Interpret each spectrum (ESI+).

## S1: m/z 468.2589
[167.0704,100%] C9H11O3+
[193.0862,5%] C11H13O3+
[211.0968,8%] C11H15O4+
What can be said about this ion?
Best ion formula, uncertain: C24H38NO8+. Likely class: Diarylheptanoids. Collision energy 27.5.

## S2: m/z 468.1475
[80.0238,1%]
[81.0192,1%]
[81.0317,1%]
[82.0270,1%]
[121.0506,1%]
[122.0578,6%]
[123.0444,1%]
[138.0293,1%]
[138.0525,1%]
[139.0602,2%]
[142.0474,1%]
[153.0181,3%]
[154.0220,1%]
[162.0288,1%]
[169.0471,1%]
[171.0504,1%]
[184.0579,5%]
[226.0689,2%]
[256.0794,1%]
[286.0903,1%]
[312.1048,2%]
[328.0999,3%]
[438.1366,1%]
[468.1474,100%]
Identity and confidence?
Neutral losses: CH2O to 438.1366. Fragments with one fitting formula: 123.0444 C7H7O2+, 121.0506 C5H5N4+, 80.0238 C3H2N3+. Ranked ion formulas (unconfirmed): C19H27NNaO11+ 0.25. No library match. Collision energy 27.5.

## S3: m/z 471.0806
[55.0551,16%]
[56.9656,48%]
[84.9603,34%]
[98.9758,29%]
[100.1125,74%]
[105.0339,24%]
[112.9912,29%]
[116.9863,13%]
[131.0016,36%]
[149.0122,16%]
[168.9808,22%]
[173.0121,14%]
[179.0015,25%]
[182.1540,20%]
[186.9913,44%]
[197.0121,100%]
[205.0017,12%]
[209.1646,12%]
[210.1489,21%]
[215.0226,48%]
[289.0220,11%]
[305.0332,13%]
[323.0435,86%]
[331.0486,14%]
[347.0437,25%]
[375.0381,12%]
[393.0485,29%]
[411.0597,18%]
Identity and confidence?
Neutral losses: C2H4O2 to 411.0597. Fragments with one fitting formula: 100.1125 C6H14N+. No formula scored well. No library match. Collision energy 27.5.

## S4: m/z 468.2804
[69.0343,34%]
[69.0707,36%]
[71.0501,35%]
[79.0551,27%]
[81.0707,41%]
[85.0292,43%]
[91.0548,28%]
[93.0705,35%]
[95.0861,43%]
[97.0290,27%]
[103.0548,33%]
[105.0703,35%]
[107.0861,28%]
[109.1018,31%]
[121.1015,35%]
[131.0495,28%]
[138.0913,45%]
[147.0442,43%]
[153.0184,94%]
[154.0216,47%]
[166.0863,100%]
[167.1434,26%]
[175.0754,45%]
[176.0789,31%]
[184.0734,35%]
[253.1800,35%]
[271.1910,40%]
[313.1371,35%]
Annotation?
Fragments with one fitting formula: 167.1434 C11H19O+, 138.0913 C8H12NO+, 121.1015 C9H13+, 109.1018 C8H13+, 107.0861 C8H11+, 105.0703 C8H9+, 103.0548 C8H7+, 97.0290 C5H5O2+, 95.0861 C7H11+, 93.0705 C7H9+, 91.0548 C7H7+. No formula scored well. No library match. Collision energy 27.5.

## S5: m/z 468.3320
[55.0551,42%] C4H7+
[67.0551,55%] C5H7+
[69.0706,48%] C5H9+
[79.0548,55%] C6H7+
[81.0707,85%] C6H9+
[91.0548,41%] C7H7+
[93.0705,79%] C7H9+
[95.0860,100%] C7H11+
[105.0702,62%] C8H9+
[107.0860,75%] C8H11+
[109.1016,63%] C8H13+
[119.0857,74%] C9H11+
[121.1014,52%] C9H13+
[133.1015,66%] C10H13+
[135.1170,47%] C10H15+
[139.0754,53%] C8H11O2+
[145.1013,43%] C11H13+
[147.1167,41%] C11H15+
[153.0184,97%] C7H5O4+
[154.0216,57%]
[157.0859,51%] C8H13O3+
[189.1639,39%] C14H21+
[191.1802,50%] C14H23+
[379.2628,58%] C26H35O2+
[387.2889,66%] C25H39O3+
[397.2732,72%] C26H37O3+
[415.2842,97%] C26H39O4+
[433.2936,41%]
What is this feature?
Best ion formula, uncertain: C26H46NO6+. Collision energy 27.5.

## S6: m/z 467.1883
[79.0184,4%] C5H3O+
[143.0338,4%] C6H7O4+
[153.0182,57%] C7H5O4+
[449.1783,2%] C21H30NaO9+
[467.1884,100%] C21H32NaO10+ (precursor)
Which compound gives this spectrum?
Best ion formula, uncertain: C21H32NaO10+. Collision energy 27.5.

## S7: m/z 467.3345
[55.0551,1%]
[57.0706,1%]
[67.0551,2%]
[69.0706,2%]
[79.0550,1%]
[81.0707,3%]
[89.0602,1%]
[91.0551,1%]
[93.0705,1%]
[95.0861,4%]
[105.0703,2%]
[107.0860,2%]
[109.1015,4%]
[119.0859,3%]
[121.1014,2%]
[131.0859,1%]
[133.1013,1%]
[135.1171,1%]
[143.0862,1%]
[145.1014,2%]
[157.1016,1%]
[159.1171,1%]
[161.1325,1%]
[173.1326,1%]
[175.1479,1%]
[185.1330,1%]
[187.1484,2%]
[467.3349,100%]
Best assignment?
Fragments with one fitting formula: 173.1326 C13H17+, 161.1325 C12H17+, 159.1171 C12H15+, 157.1016 C12H13+, 145.1014 C11H13+, 143.0862 C11H11+, 135.1171 C10H15+, 133.1013 C10H13+, 131.0859 C10H11+, 121.1014 C9H13+, 119.0859 C9H11+, 109.1015 C8H13+, 107.0860 C8H11+, 105.0703 C8H9+, 95.0861 C7H11+, 93.0705 C7H9+, 89.0602 C4H9O2+. No formula scored well. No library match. Collision energy 27.5.

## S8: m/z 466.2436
[55.0552,32%] C4H7+
[67.0551,41%] C5H7+
[69.0707,29%] C5H9+
[79.0550,42%] C6H7+
[81.0706,55%] C6H9+
[91.0547,40%] C7H7+
[93.0706,39%] C7H9+
[95.0861,41%] C7H11+
[103.0546,29%] C8H7+
[105.0704,55%] C8H9+
[107.0861,47%] C8H11+
[109.1018,29%] C8H13+
[119.0859,44%] C9H11+
[121.1015,37%] C9H13+
[131.0492,37%] C9H7O+
[133.1013,32%] C10H13+
[137.0597,87%] C8H9O2+
[145.1011,26%] C11H13+
[147.1172,31%] C11H15+
[149.0961,32%] C10H13O+
[151.0754,27%] C9H11O2+
[153.0184,100%] C7H5O4+
[159.1172,21%] C12H15+
[161.0598,32%] C10H9O2+
[163.0758,25%] C10H11O2+
[189.0914,43%] C12H13O2+
[205.1587,21%] C14H21O+
[466.2425,21%] C24H36NO8+ (precursor)
What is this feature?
Best ion formula, uncertain: C24H36NO8+. This spectrum alone may not be enough to confirm it. Collision energy 27.5.

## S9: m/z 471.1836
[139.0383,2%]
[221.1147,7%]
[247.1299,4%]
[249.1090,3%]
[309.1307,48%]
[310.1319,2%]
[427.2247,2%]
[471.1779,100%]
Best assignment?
Neutral losses: C6H10O5 to 309.1307. No formula scored well. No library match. Collision energy 27.5.

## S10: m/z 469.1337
[69.0343,5%] C4H5O+
[69.0389,11%]
[79.0185,5%] C5H3O+
[81.0341,7%] C5H5O+
[85.0289,5%] C4H5O2+
[95.0496,5%] C6H7O+
[97.0288,5%] C5H5O2+
[109.0283,5%] C6H5O2+
[123.0441,7%] C7H7O2+
[127.0390,5%] C6H7O3+
[137.0234,9%] C7H5O3+
[137.0598,12%] C8H9O2+
[143.0341,6%] C6H7O4+
[153.0182,100%] C7H5O4+
[163.0755,4%] C10H11O2+
[171.0289,9%] C7H7O5+
[183.0651,6%] C9H11O4+
[217.0860,4%] C13H13O3+
[245.0808,9%] C14H13O4+
[297.0599,5%] C13H13O8+
[469.1299,17%] C21H25O12+ (precursor)
Identity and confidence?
Tentatively O=C(OCC1OC(OCCc2ccc(O)c(O)c2)C(O)C(O)C1O)c1cc(O)c(O)c(O)c1 or a related isomer (C21H24O12, [M+H]+). Collision energy 27.5.
Structure candidates for C21H24O12 [M+H]+, most likely first: O=C(OCC1OC(OCCc2ccc(O)c(O)c2)C(O)C(O)C1O)c1cc(O)c(O)c(O)c1 0.18; none of these 0.82

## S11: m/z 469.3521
[55.0551,100%] C4H7+
[57.0709,24%] C4H9+
[67.0549,60%] C5H7+
[69.0707,46%] C5H9+
[79.0550,45%] C6H7+
[81.0705,95%] C6H9+
[83.0862,74%] C6H11+
[89.0605,29%]
[91.0547,28%] C7H7+
[93.0706,62%] C7H9+
[95.0497,18%] C6H7O+
[95.0862,83%] C7H11+
[97.1016,71%] C7H13+
[105.0704,33%] C8H9+
[107.0855,57%] C8H11+
[109.1015,46%] C8H13+
[117.0702,19%] C9H9+
[119.0860,39%] C9H11+
[121.1012,47%] C9H13+
[123.1173,17%] C9H15+
[125.0967,58%] C8H13O+
[131.0859,27%] C10H11+
[133.1015,38%] C10H13+
[135.1170,29%] C10H15+
[149.1322,17%] C11H17+
[189.1121,45%] C9H17O4+
[415.3209,43%] C27H43O3+
[433.3326,78%] C27H45O4+
What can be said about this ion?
Best ion formula, uncertain: C27H49O6+. Collision energy 27.5.

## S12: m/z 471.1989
[55.0550,3%] C4H7+
[67.0551,6%] C5H7+
[69.0707,3%] C5H9+
[79.0549,5%] C6H7+
[81.0706,8%] C6H9+
[91.0548,5%] C7H7+
[93.0704,7%] C7H9+
[95.0861,13%] C7H11+
[97.0654,2%] C6H9O+
[105.0702,7%] C8H9+
[107.0859,7%] C8H11+
[109.1015,5%] C8H13+
[119.0858,7%] C9H11+
[121.1014,7%] C9H13+
[131.0856,4%] C10H11+
[133.1012,6%] C10H13+
[135.1171,4%] C10H15+
[145.1009,5%] C11H13+
[147.1168,4%] C11H15+
[157.1012,2%] C12H13+
[159.1167,5%] C12H15+
[161.1323,3%] C12H17+
[171.1165,2%] C13H15+
[173.1322,3%] C13H17+
[175.1483,3%] C13H19+
[189.1638,3%] C14H21+
[453.2970,3%]
[471.1990,100%] C24H32NaO8+ (precursor)
What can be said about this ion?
Likely formula C24H32O8 ([M+Na]+, ion C24H32NaO8+). Collision energy 27.5.

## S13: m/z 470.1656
[81.0343,9%] C5H5O+
[85.0291,6%] C4H5O2+
[97.0290,5%] C5H5O2+
[109.0288,6%] C6H5O2+
[127.0391,9%] C6H7O3+
[153.0183,100%] C7H5O4+
[171.0289,12%] C7H7O5+
[297.0598,10%] C13H13O8+
[315.0709,14%] C13H15O9+
Best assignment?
Tentatively O=C(OCC1OC(Oc2ccc(CCO)cc2)C(O)C(O)C1O)c1cc(O)c(O)c(O)c1 or a related isomer (C21H24O11, [M+NH4]+). Collision energy 27.5.
Structure candidates for C21H24O11 [M+NH4]+, most likely first: 6'-O-Galloylsalidroside, O=C(OCC1OC(OCCc2ccc(O)cc2)C(O)C(O)C1O)c1cc(O)c(O)c(O)c1 0.10; O=C(OCC1OC(Oc2ccc(CCO)cc2)C(O)C(O)C1O)c1cc(O)c(O)c(O)c1 0.10; none of these 0.80

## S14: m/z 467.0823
[79.0185,7%] C5H3O+
[143.0339,8%] C6H7O4+
[153.0183,100%] C7H5O4+
Best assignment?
Tentatively O=C(OCC1OC(OC(=O)c2cc(O)c(O)c(O)c2)C(O)C(O)C1O)c1cc(O)c(O)c(O)c1 or a related isomer (C20H20O14, [M+H-H2O]+). Likely class: Benzene and substituted derivatives. Collision energy 27.5.
Structure candidates for C20H20O14 [M+H-H2O]+, most likely first: Hamamelitannin, O=C(OCC1OC(O)C(O)(COC(=O)c2cc(O)c(O)c(O)c2)C1O)c1cc(O)c(O)c(O)c1 0.10; O=C(OCC1OC(O)C(OC(=O)c2cc(O)c(O)c(O)c2)C(O)C1O)c1cc(O)c(O)c(O)c1 0.09; O=C(OCC1OC(OC(=O)c2cc(O)c(O)c(O)c2)C(O)C(O)C1O)c1cc(O)c(O)c(O)c1 0.08; O=CC(O)C(O)C(OC(=O)c1cc(O)c(O)c(O)c1)C(O)COC(=O)c1cc(O)c(O)c(O)c1 0.06; O=C(OCC1OC(O)C(O)C(OC(=O)c2cc(O)c(O)c(O)c2)C1O)c1cc(O)c(O)c(O)c1 0.04; none of these 0.63

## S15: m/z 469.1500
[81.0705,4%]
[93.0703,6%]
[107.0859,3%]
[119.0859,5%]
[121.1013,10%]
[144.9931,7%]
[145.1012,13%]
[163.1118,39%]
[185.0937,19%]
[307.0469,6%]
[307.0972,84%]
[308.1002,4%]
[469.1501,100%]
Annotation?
Neutral losses: C6H10O5 to 307.0972. Fragments with one fitting formula: 163.1118 C11H15O+, 145.1012 C11H13+, 121.1013 C9H13+, 119.0859 C9H11+, 93.0703 C7H9+. No formula scored well. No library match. Collision energy 27.5.

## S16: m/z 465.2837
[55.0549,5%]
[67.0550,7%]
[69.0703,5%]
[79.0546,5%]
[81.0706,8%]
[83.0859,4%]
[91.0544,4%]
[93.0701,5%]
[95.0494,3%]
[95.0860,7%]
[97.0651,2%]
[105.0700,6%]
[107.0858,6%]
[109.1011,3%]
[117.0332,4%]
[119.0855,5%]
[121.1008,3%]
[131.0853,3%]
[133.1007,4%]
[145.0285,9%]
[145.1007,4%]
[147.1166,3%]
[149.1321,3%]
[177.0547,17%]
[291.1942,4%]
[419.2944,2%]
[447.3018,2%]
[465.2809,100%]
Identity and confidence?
Fragments with one fitting formula: 149.1321 C11H17+, 147.1166 C11H15+, 131.0853 C10H11+, 121.1008 C9H13+, 119.0855 C9H11+, 117.0332 C8H5O+, 109.1011 C8H13+, 107.0858 C8H11+, 105.0700 C8H9+, 97.0651 C6H9O+, 95.0860 C7H11+, 95.0494 C6H7O+, 93.0701 C7H9+, 91.0544 C7H7+, 83.0859 C6H11+, 79.0546 C6H7+, 69.0703 C5H9+. No formula scored well. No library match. Collision energy 27.5.

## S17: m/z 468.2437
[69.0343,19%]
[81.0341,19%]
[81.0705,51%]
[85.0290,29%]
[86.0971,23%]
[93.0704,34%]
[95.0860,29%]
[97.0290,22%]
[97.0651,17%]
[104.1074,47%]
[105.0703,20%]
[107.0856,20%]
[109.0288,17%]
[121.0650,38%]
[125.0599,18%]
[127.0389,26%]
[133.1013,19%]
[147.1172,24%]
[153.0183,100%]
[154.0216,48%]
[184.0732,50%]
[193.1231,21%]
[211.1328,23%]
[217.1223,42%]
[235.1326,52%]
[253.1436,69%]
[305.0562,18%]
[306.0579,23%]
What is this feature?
Fragments with one fitting formula: 147.1172 C11H15+, 133.1013 C10H13+, 127.0389 C6H7O3+, 125.0599 C7H9O2+, 121.0650 C8H9O+, 109.0288 C6H5O2+, 107.0856 C8H11+, 105.0703 C8H9+, 104.1074 C5H14NO+, 97.0651 C6H9O+, 97.0290 C5H5O2+, 95.0860 C7H11+, 93.0704 C7H9+, 86.0971 C5H12N+, 85.0290 C4H5O2+, 81.0705 C6H9+, 81.0341 C5H5O+. No formula scored well. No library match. Collision energy 27.5.

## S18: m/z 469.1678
[83.0108,1%] C2H4NaO2+
[95.0109,2%] C3H4NaO2+
[96.0188,1%]
[112.0137,1%]
[113.0212,4%] C3H6NaO3+
[153.0180,1%] C7H5O4+
[169.0466,1%] C6H10NaO4+
[185.0418,5%] C6H10NaO5+
[201.0371,1%] C6H10NaO6+
[203.0511,1%]
[217.0477,2%] C10H10NaO4+
[232.0705,16%] C11H13NaO4+•
[243.0826,1%]
[259.0787,3%] C9H16NaO7+
[275.0891,2%] C13H16NaO5+
[438.1498,2%] C19H27NaO10+•
[439.1579,2%] C19H28NaO10+
[469.1680,100%] C20H30NaO11+ (precursor)
What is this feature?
Tentatively COc1cc(C=CCO)cc(OC)c1OC(CO)COC1OC(CO)C(O)C(O)C1O or a related isomer (C20H30O11, [M+Na]+). Likely class: Organooxygen compounds. Collision energy 27.5.
Structure candidates for C20H30O11 [M+Na]+, most likely first: COc1cc(C=CCO)cc(OC)c1OC(CO)COC1OC(CO)C(O)C(O)C1O 0.64; none of these 0.36

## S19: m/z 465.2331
[69.0343,15%] C4H5O+
[79.0551,8%] C6H7+
[81.0342,14%] C5H5O+
[81.0706,19%] C6H9+
[85.0291,24%] C4H5O2+
[91.0547,9%] C7H7+
[93.0705,23%] C7H9+
[95.0860,13%] C7H11+
[97.0290,8%] C5H5O2+
[105.0703,16%] C8H9+
[107.0859,26%] C8H11+
[109.0288,12%] C6H5O2+
[109.1015,8%] C8H13+
[119.0856,9%] C9H11+
[121.1014,17%] C9H13+
[127.0392,14%] C6H7O3+
[145.1011,18%] C11H13+
[163.1118,25%] C11H15O+
[167.1068,10%] C10H15O2+
[169.0861,29%] C9H13O3+
[191.1066,14%] C12H15O2+
[209.1169,12%] C12H17O3+
[227.1277,33%] C12H19O4+
[229.0491,9%] C13H9O4+
[303.0493,100%]
[303.0798,11%]
[353.1591,11%] C18H25O7+
[447.3134,11%]
What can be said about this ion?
Best ion formula, uncertain: C21H37O11+. Collision energy 27.5.

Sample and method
Organism listed for the study: Callistemon rigidus
MS platform: Q Exactive
Dataset: Reference metabolome of Callistemon rigidus, several tissues, redundant spectra removed
